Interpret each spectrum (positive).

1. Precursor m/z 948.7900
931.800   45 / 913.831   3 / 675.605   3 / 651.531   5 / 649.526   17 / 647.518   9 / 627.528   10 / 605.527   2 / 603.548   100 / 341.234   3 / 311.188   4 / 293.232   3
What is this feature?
Tentative composition C61H106NO6+. RT 67.3 min.
Peaks:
- m/z 649.526 C39H71NO6+•
- m/z 603.548 C43H71O+

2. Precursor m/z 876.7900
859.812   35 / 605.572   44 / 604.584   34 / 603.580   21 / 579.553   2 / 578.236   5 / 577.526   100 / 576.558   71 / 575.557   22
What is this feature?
Tentative composition C55H104NO6+. The selected precursor is its M+2 isotope peak. RT 67.3 min.

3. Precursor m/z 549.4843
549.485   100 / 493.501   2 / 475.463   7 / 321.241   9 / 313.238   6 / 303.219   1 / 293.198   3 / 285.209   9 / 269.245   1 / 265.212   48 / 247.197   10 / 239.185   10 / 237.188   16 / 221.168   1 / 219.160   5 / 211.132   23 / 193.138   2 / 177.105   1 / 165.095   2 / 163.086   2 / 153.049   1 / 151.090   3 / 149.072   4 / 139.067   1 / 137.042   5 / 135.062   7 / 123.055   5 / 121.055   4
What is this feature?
Tentative composition C35H65O4+. A better scan would help confirm this. RT 67.5 min.

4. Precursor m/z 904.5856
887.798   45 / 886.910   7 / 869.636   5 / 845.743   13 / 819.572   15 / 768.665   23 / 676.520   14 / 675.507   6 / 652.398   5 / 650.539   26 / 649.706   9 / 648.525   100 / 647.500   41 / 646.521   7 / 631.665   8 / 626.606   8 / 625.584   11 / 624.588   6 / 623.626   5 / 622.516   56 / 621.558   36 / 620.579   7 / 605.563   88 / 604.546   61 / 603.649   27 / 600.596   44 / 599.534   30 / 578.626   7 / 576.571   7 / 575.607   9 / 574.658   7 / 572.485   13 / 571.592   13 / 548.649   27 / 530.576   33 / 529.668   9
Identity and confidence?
Tentative composition C47H87NO13P+. RT 67.2 min.
Peaks:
- m/z 819.572 C44H84O11P+ (C3H3NO2 lost)
- m/z 675.507 C41H72O5P+
- m/z 652.398 C28H63NO13P+
- m/z 650.539 C40H75O4P+•
- m/z 647.500 C36H72O7P+
- m/z 646.521 C36H72NO8+
- m/z 626.606 C39H80NO4+
- m/z 624.588 C39H78NO4+
- m/z 622.516 C34H73NO6P+
- m/z 621.558 C43H73O2+
- m/z 605.563 C43H73O+
- m/z 604.546 C35H74NO6+
- m/z 599.534 C40H71O3+
- m/z 576.571 C38H74NO2+
- m/z 575.607 C40H79O+
- m/z 572.485 C33H66NO6+

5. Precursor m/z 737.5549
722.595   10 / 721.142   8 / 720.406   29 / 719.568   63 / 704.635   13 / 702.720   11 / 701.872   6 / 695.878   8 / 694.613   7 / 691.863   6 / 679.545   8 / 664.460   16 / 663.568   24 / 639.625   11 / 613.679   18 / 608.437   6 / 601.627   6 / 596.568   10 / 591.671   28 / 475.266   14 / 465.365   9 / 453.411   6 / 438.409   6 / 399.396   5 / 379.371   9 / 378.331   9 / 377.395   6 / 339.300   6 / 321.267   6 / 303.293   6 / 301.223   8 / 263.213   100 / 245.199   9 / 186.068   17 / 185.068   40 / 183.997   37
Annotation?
Tentative composition C42H78N2O6P+. A better scan would help confirm this. RT 67.3 min.

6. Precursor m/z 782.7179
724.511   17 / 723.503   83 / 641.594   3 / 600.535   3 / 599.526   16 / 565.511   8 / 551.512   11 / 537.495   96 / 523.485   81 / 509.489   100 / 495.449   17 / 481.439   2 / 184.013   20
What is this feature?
Tentative composition C48H96NO6+. RT 67.4 min.

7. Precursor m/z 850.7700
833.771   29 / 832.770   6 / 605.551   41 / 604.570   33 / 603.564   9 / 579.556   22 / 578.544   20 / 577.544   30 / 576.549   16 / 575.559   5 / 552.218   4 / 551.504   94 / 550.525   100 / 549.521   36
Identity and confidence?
Tentative composition C53H102NO6+. The selected precursor is its M+2 isotope peak. RT 67.4 min.

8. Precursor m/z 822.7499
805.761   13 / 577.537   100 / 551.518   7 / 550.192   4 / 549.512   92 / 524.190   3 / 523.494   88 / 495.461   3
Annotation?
Tentative composition C51H100NO6+. RT 67.4 min.

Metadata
Organism: Homo sapiens
Mass spectrometer: LTQ Orbitrap Velos
Preparation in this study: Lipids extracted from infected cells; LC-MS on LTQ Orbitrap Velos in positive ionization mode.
Strain: 2B4
Treatment: icSARS-CoV infection
Method: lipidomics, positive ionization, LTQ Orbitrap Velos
Time: 48 h post-infection
Dose: MOI 5
Material: cells
Title: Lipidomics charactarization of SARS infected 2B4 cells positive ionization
Tags: proteomics
Repository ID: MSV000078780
